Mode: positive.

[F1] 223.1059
120.080 100 C8H10N+
166.086 20 C9H12NO2+
124.076 14 C7H10NO+
103.054 12 C8H7+
179.055 6
123.079 6 C8H11O+
121.083 5
131.047 5
142.073 5
-> Likely Glycyl-phenylalanine, NCC(=O)NC(Cc1ccccc1)C(=O)O or a close isomer (C11H14N2O3, [M+H]+). Likely class: Carboxylic acids and derivatives. Observed at 1.2 min.
Candidates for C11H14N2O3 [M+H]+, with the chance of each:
  Glycyl-phenylalanine, NCC(=O)NC(Cc1ccccc1)C(=O)O: 0.90
  other: 0.10

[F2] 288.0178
162.054 100 C9H8NO2+
242.011 25 C9H8NO5S+
84.081 10
144.043 8 C9H6NO+
163.057 7
173.128 5
131.083 5
154.051 4 C7H8NO3+
129.103 4
190.071 4
86.098 4
151.072 3
110.068 3
173.093 3
148.039 3
157.104 3
112.087 3
208.086 3
-> Ion C10H10NO7S+, likely [M+H]+ of C10H9NO7S; structure open. This scan alone may not settle the call. Observed at 1.3 min.
Candidates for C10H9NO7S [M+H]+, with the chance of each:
  O=C(O)CC1C(=O)Nc2ccc(OS(=O)(=O)O)cc21 (in silico): 0.12
  other: 0.88

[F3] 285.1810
162.055 100
189.138 43 C12H17N2+
231.149 40 C14H19N2O+
267.170 23 C14H23N2O3+
230.162 20
242.009 18
126.091 17 C7H12NO+
177.140 17 C11H17N2+
136.061 15 C4H10NO4+
154.054 12
175.123 12 C11H15N2+
203.081 11
216.053 11
190.075 10
147.091 10 C9H11N2+
176.128 10 C8H18NO3+
144.043 9 C9H6NO+
219.151 9 C13H19N2O+
135.087 8
148.099 8
249.165 8
232.150 8
-> Best ion formula, uncertain: C14H25N2O4+. Another ion of the same compound would help confirm this. Observed at 1.3 min.

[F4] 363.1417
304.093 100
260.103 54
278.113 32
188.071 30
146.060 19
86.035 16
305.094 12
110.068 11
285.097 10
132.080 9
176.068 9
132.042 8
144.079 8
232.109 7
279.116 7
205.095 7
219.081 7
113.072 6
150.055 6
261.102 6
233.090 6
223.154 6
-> Low-mass fragments fit 113.072 C5H9N2O+. Candidate ion formulas, none certain: C15H19N6O5+ 0.09. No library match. Observed at 1.3 min.

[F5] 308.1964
308.197 100 C16H26N3O3+ precursor
137.108 62 C8H13N2+
264.206 53 C15H26N3O+
221.166 31 C13H21N2O+
121.027 27
266.185 25 C14H24N3O2+
220.178 14
151.040 14 C8H7O3+
205.171 13 C13H21N2+
163.059 13
129.103 12 C6H13N2O+
108.045 11 C6H6NO+
262.190 10 C15H24N3O+
156.076 9 C6H10N3O2+
110.072 9 C5H8N3+
123.080 9 C8H11O+
167.033 8
138.111 8
203.152 7
162.056 7 C9H8NO2+
267.106 7
267.185 7
-> Best ion formula, uncertain: C16H26N3O3+. This scan alone may not settle the call. Observed at 1.4 min.

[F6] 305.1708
100.076 100 C5H10NO+
137.106 29 C8H13N2+
86.096 19 C5H12N+
146.081 18 C6H12NO3+
264.204 18
145.097 16 C6H13N2O2+
221.164 14
132.100 9
266.187 9
125.059 8 C7H9O2+
101.077 7
74.059 6 C3H8NO+
169.133 6 C9H17N2O+
82.066 6 C5H8N+
116.071 6 C5H10NO2+
130.085 6 C6H12NO2+
128.069 6 C6H10NO2+
262.190 5
222.197 5
110.060 4 C6H8NO+
156.064 4 C7H10NO3+
162.055 4 C9H8NO2+
-> Ion C13H25N2O6+, likely [M+H]+ of C13H24N2O6; structure open. Observed at 1.6 min.

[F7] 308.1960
308.195 100 C16H26N3O3+ precursor
137.107 75 C8H13N2+
264.206 40 C15H26N3O+
221.165 28 C13H21N2O+
266.185 28 C14H24N3O2+
262.190 10 C15H24N3O+
134.060 9 C8H8NO+
86.096 8 C5H12N+
246.195 7 C15H24N3+
205.170 5 C13H21N2+
222.167 5
265.214 5
222.195 4 C13H24N3+
163.122 4 C10H15N2+
150.115 4
151.040 4 C8H7O3+
220.180 4 C13H22N3+
290.186 4 C16H24N3O2+
136.100 4
84.082 4 C5H10N+
122.060 4 C7H8NO+
120.078 4
-> Ion C16H26N3O3+, likely [M+H]+ of C16H25N3O3; structure open. Likely class: Carboxylic acids and derivatives. This scan alone may not settle the call. Observed at 1.7 min.

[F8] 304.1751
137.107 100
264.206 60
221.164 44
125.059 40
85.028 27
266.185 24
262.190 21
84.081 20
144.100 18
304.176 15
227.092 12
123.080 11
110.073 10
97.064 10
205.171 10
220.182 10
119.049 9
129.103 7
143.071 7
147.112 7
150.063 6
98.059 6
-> Low-mass fragments fit 85.028 C4H5O2+, 84.081 C5H10N+. Often a marker: 84.081 (lysine or pipecolate immonium); isomers are possible. No formula scored well. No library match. Observed at 1.8 min.

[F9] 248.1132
248.115 100 C11H14N5O2+ precursor
230.103 85 C11H12N5O+
215.080 74
202.071 54 C9H8N5O+
217.095 53
214.073 29 C10H8N5O+
156.080 28
218.100 27
216.083 16
129.071 12
231.103 9
189.100 9
130.065 8 C9H8N+
203.076 7
144.083 5
109.065 5 C7H9O+
94.041 5 C4H4N3+
133.063 5
107.049 5 C7H7O+
170.059 4
96.068 4
120.081 4 C8H10N+
-> Ion C11H14N5O2+, likely [M+H]+ of C11H13N5O2; structure open. Observed at 1.9 min.
Candidates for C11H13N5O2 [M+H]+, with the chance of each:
  CC(CO)c1cn2c3nc[nH]c3c(=O)n(C)c2n1 (in silico): 0.14
  other: 0.86

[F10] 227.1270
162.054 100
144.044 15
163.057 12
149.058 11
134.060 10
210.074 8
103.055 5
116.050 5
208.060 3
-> Best ion formula, uncertain: C12H19O4+. This scan alone may not settle the call. Some main peaks are unassigned, so the spectrum may be mixed. Observed at 2.2 min.

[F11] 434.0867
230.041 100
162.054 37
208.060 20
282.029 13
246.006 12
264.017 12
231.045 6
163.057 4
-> Candidate ion formulas, none certain: C15H20N3O10S+ 0.32. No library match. Observed at 2.3 min.

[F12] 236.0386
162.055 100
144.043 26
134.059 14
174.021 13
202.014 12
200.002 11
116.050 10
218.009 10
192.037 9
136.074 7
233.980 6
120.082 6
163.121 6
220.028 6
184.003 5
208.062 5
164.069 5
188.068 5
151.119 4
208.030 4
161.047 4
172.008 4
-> Candidate ion formulas, none certain: C11H10NO3S+ 0.70. If right, neutral C11H9NO3S, [M+H]+. If C11H10NO3S+: main product ions: 162.055 C9H8NO2+, 144.043 C9H6NO+, 136.074 C8H10NO+, 134.059 C8H8NO+, 120.082 C8H10N+, 116.050 C8H6N+. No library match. Observed at 2.3 min.

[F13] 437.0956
230.042 100 C10H9NNaO4+
162.054 21
231.045 11
264.018 7
208.060 7
282.028 6
246.007 6
-> Best ion formula, uncertain: C20H18N2NaO8+. Observed at 2.3 min.

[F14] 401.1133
303.137 100 C13H23N2O4S+
159.058 54
184.096 22 C9H14NO3+
175.054 18 C6H11N2O2S+
162.055 18 C9H8NO2+
142.087 18 C7H12NO2+
304.139 15
174.057 13 C7H12NO2S+
132.047 13 C5H10NOS+
261.126 11
99.055 10 C4H7N2O+
160.062 7
201.073 7
155.081 6 C7H11N2O2+
103.022 6 C4H7OS+
305.134 6
88.021 6 C3H6NS+
173.092 6 C7H13N2O3+
102.055 5 C4H8NO2+
129.104 5
136.063 5
183.041 5
-> Tentatively S-acetylphosphopantotheine, CC(=O)SCCNC(=O)CCNC(=O)C(O)C(C)(C)COP(=O)(O)O (C13H25N2O8PS, [M+H]+). Likely class: Carboxylic acids and derivatives. Observed at 2.3 min.
Candidates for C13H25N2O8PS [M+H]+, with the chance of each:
  S-acetylphosphopantotheine, CC(=O)SCCNC(=O)CCNC(=O)C(O)C(C)(C)COP(=O)(O)O: 0.67
  other: 0.33

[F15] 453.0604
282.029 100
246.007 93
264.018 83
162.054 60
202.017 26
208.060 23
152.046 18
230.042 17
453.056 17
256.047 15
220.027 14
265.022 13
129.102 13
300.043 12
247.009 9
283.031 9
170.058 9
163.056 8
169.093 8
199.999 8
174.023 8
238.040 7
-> Candidate ion formulas, none certain: C18H17N2O10S+ 0.26. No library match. Observed at 2.3 min.

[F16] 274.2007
256.189 100 C14H26NO3+
274.199 80 C14H28NO4+ precursor
196.169 80 C12H22NO+
162.056 34
194.190 33 C13H24N+
169.075 31
215.082 29
188.070 18
147.054 15
197.173 14
238.184 14
121.102 13 C9H13+
146.059 12
220.171 12 C14H22NO+
156.078 11
184.074 10
257.193 10
211.088 9
123.078 8
214.180 8 C12H24NO2+
70.066 7 C4H8N+
83.052 7
-> Ion C14H28NO4+, likely [M+H]+ of C14H27NO4; structure open. Observed at 2.3 min.
Candidates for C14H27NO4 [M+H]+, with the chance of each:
  CC1NC(CCCCCC(O)CC(=O)O)CCC1O (in silico): 0.15
  other: 0.85

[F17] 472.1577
178.072 100
179.073 13
297.110 11
147.076 5 C5H11N2O3+
110.070 4 C5H8N3+
120.044 4 C7H6NO+
129.103 3
-> Tentatively 10-Formyldihydrofolate, Nc1nc2c(c(=O)[nH]1)N=C(CN(C=O)c1ccc(C(=O)NC(CCC(=O)O)C(=O)O)cc1)CN2 (C20H21N7O7, [M+H]+). Likely class: Carboxylic acids and derivatives. Observed at 2.4 min.
Candidates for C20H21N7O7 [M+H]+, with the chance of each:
  10-Formyldihydrofolate, Nc1nc2c(c(=O)[nH]1)N=C(CN(C=O)c1ccc(C(=O)NC(CCC(=O)O)C(=O)O)cc1)CN2: 0.55
  Nc1nc2c(c(=O)[nH]1)N=C(CNc1ccc(C(=O)NC(CCC(=O)OC=O)C(=O)O)cc1)CN2: 0.05
  other: 0.40

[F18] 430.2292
229.154 100 C11H21N2O3+
230.157 18
157.059 17
202.081 15 C7H12N3O4+
309.147 11 C15H21N2O5+
70.066 11 C4H8N+
157.133 11 C8H17N2O+
115.050 9 C4H7N2O2+
185.054 9
130.085 8
110.072 7 C5H8N3+
148.058 7
183.148 7 C10H19N2O+
174.085 6
247.126 6
122.026 6
254.114 5 C11H16N3O4+
162.052 5
310.147 4
173.128 4 C8H17N2O2+
167.046 4 C7H7N2O3+
143.119 4 C7H15N2O+
-> Ion C18H32N5O7+, likely [M+H]+ of C18H31N5O7; structure open. Observed at 2.5 min.

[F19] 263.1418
123.116 100 C9H15+
129.101 19 C6H13N2O+
141.103 19 C7H13N2O+
147.095 14 C6H15N2S+
120.080 13 C8H10N+
124.119 13
104.052 13 C4H10NS+
81.070 13 C6H9+
86.097 12 C5H12N+
84.081 12 C5H10N+
109.100 11 C8H13+
215.139 11 C10H19N2O3+
109.064 11 C7H9O+
169.133 10 C9H17N2O+
231.148 10
130.086 9 C6H12NO2+
144.078 9
162.054 9
61.011 8 C2H5S+
146.083 8
218.074 7
194.034 7
-> [M+H]+ of C11H22N2O3S; a weak lead is Met-Leu, CSCCC(N)C(=O)NC(CC(C)C)C(=O)O or something close to it. Likely class: Carboxylic acids and derivatives. This scan alone may not settle the call. Observed at 2.5 min.
Candidates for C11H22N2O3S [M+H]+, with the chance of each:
  methionylisoleucine, CCC(C)C(NC(=O)C(N)CCSC)C(=O)O: 0.29
  Met-Leu, CSCCC(N)C(=O)NC(CC(C)C)C(=O)O: 0.03
  other: 0.68

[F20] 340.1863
147.055 100 C8H7N2O+
121.075 36 C7H9N2+
322.174 26 C16H24N3O4+
148.058 14
163.087 13 C9H11N2O+
340.186 11 C16H26N3O5+ precursor
119.060 10 C7H7N2+
178.069 10 C6H12NO5+
84.079 8 C5H10N+
120.082 7 C8H10N+
94.066 6 C6H8N+
147.091 6 C9H11N2+
130.085 6 C6H12NO2+
323.180 6
86.097 5 C5H12N+
133.077 5 C8H9N2+
92.049 4 C6H6N+
112.074 4 C6H10NO+
209.129 4 C11H17N2O2+
338.209 4
278.149 4
110.068 4
-> Best ion formula, uncertain: C16H26N3O5+. This scan alone may not settle the call. Observed at 2.5 min.

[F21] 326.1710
280.165 100 C14H22N3O3+
110.071 18 C5H8N3+
262.155 16 C14H20N3O2+
326.172 14 C15H24N3O5+ precursor
281.168 14
154.031 12
253.154 9 C13H21N2O3+
146.059 9 C9H8NO+
163.020 9
120.079 7
130.087 6 C6H12NO2+
261.031 6
126.054 5 C6H8NO2+
84.043 5 C4H6NO+
222.060 5
246.039 5
265.154 5 C14H21N2O3+
109.064 5 C7H9O+
252.142 4
148.041 4 C8H6NO2+
136.076 4
282.177 4
-> Ion C15H24N3O5+, likely [M+H]+ of C15H23N3O5; structure open. Likely class: Carboxylic acids and derivatives. This scan alone may not settle the call. Observed at 2.5 min.
Candidates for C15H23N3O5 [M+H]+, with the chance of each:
  O=C(O)CCCCCCCC(=O)NC(Cc1cnc[nH]1)C(=O)O (in silico): 0.14
  other: 0.86

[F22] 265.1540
120.080 100 C8H10N+
72.081 62 C4H10N+
166.087 16 C9H12NO2+
121.084 8
84.080 7 C5H10N+
103.053 7 C8H7+
116.071 6 C5H10NO2+
110.071 5
221.054 4
121.064 4
131.048 4
130.086 4
130.064 4
91.055 4
160.075 3
167.086 3
248.125 3
-> Ion C14H21N2O3+, likely [M+H]+ of C14H20N2O3; structure open. Likely class: Carboxylic acids and derivatives. Observed at 2.6 min.
Candidates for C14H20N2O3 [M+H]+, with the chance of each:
  Valylphenylalanine, CC(C)C(N)C(=O)NC(Cc1ccccc1)C(=O)O: 0.10
  other: 0.90

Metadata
Sample origin: Mus musculus
MS platform: maXis
Preparation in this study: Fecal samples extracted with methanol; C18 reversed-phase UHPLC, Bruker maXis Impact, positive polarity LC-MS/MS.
Run details: material: feces; method: C18 RP-UHPLC, positive mode, maXis Impact; extract: methanol
Study: SEED Mouse Fecal
Tags: mouse, fecal, SEED
